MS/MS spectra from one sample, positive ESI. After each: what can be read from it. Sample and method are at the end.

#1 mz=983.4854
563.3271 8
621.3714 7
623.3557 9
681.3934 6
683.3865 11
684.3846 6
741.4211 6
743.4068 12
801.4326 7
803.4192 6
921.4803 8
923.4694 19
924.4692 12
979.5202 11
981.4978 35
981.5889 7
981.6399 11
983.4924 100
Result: Losses from the precursor: C6H12O6 to 803.4192. Eluted at 395 s.

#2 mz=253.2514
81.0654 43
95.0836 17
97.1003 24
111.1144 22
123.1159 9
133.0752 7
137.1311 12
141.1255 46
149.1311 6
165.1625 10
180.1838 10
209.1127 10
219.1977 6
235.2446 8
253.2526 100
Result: The ion is C17H33O+. This scan alone may not settle the call. Some main peaks are unassigned, so the spectrum may be mixed. Eluted at 397 s.

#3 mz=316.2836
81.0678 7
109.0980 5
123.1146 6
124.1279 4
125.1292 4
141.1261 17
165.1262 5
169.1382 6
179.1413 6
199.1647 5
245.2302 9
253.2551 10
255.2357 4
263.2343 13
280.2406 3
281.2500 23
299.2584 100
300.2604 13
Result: Tentative composition C18H38NO3+. Another ion of the same compound would help confirm this. (p = 0.65). Eluted at 397 s.
Annotated peaks: 141.1261 C9H17O+ | 165.1262 C11H17O+ | 299.2584 C18H35O3+

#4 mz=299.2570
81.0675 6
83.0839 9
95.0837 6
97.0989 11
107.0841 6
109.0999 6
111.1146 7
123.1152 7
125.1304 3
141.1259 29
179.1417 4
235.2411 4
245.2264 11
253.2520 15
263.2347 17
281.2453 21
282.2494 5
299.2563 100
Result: The ion is C18H35O3+. This scan alone may not settle the call. Eluted at 398 s.

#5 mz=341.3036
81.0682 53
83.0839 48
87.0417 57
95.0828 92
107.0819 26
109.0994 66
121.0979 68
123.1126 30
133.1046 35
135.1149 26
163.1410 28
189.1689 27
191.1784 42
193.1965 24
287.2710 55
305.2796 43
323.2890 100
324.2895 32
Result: The ion is C21H41O3+. This scan alone may not settle the call. Some main peaks are unassigned, so the spectrum may be mixed. Eluted at 399 s.

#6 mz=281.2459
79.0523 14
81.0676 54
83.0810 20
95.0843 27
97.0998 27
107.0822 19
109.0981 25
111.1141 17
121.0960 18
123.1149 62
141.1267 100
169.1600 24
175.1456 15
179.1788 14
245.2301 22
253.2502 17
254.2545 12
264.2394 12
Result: Tentative composition C18H33O2+. This scan alone may not settle the call. Some main peaks are unassigned, so the spectrum may be mixed. Eluted at 399 s.

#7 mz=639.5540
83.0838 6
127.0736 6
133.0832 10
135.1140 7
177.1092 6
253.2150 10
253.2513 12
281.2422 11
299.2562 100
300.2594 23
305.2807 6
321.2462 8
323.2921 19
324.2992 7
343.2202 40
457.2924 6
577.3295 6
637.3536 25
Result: Tentative composition C39H75O6+. Eluted at 399 s.
Annotated peaks: 253.2150 C16H29O2+ | 253.2513 C17H33O+ | 299.2562 C18H35O3+ | 323.2921 C21H39O2+

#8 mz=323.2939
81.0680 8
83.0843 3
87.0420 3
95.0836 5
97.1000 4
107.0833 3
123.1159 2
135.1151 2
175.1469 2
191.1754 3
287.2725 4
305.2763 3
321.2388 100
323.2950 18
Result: The ion is C21H39O2+. This scan alone may not settle the call. Some main peaks are unassigned, so the spectrum may be mixed. Eluted at 399 s.

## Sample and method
Source: Homo sapiens
Acquired on: maXis
Study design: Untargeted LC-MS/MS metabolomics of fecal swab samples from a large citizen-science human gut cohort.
Material: feces
Extract: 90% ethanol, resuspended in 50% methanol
Clinical group: unhealthy (not otherwise specified)
Dataset: AmericanGut3K dataset
